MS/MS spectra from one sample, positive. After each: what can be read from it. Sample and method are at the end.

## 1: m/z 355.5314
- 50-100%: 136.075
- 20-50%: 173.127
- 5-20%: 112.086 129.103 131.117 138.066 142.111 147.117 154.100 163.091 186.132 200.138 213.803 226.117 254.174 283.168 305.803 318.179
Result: By mass alone: 147.117 C11H15+, 129.103 C6H13N2O+. No formula scored well. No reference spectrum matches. RT = 2.9 min

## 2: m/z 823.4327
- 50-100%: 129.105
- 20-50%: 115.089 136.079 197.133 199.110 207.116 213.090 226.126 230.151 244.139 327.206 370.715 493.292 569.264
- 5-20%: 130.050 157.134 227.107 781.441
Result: By mass alone: 157.134 C8H17N2O+, 130.050 C5H8NO3+. No formula scored well. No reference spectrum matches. RT = 3.9 min

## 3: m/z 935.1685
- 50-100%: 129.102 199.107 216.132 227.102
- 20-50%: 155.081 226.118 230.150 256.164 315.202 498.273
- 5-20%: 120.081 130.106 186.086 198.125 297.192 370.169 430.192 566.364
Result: By mass alone: 120.081 C8H10N+. Often a marker: 120.081 (phenylalanine immonium); isomers are possible. No formula scored well. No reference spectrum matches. RT = 4.6 min

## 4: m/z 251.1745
- 50-100%: 120.080 [C8H10N+]
- 20-50%: 105.068 115.959 148.076 [C9H10NO+] 251.172 [C14H23N2O2+ precursor]
- 5-20%: 122.097 [C8H12N+] 123.100 134.092 135.122 136.907 147.070 164.108 [C10H14NO+ (C4H9NO lost)] 165.118 205.939 210.991 226.166 234.164 239.982
Result: Likely formula C14H22N2O2 ([M+H]+, ion C14H23N2O2+). (p = 0.83). RT = 3.4 min.
Candidates for C14H22N2O2 [M+H]+, with the chance of each: Lidocaine-N-Oxide, CC[N+]([O-])(CC)CC(=O)Nc1c(C)cccc1C 37%; CC[N+]([O-])(CC)CC(=O)Nc1cccc(C)c1C (in silico) 3%; other 60%

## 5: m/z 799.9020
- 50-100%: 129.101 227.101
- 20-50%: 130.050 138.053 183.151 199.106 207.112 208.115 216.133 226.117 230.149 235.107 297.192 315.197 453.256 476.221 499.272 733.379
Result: By mass alone: 130.050 C5H8NO3+. No formula scored well. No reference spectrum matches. RT = 3.7 min

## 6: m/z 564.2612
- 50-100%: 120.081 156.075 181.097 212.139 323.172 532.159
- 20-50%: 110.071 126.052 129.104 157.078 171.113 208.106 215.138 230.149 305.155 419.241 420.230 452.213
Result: By mass alone: 120.081 C8H10N+. Often a marker: 120.081 (phenylalanine immonium); isomers are possible. No formula scored well. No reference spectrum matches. RT = 3.7 min

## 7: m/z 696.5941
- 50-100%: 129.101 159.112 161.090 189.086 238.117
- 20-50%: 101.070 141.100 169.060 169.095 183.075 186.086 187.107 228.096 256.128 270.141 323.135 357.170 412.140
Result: By mass alone: 161.090 C6H13N2O3+, 101.070 C4H9N2O+. No formula scored well. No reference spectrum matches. RT = 3.5 min

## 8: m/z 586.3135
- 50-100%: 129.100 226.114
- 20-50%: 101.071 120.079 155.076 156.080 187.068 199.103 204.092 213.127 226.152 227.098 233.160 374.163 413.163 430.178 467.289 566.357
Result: By mass alone: 156.080 C11H10N+, 101.071 C4H9N2O+. No formula scored well. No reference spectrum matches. RT = 4.5 min

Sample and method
Source: Homo sapiens
Acquired on: maXis
Study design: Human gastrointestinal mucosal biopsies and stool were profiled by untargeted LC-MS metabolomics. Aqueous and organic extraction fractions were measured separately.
This injection: method: aqueous extract, maXis; material: gastrointestinal mucosal biopsy or stool
Project: Human dataset
MassIVE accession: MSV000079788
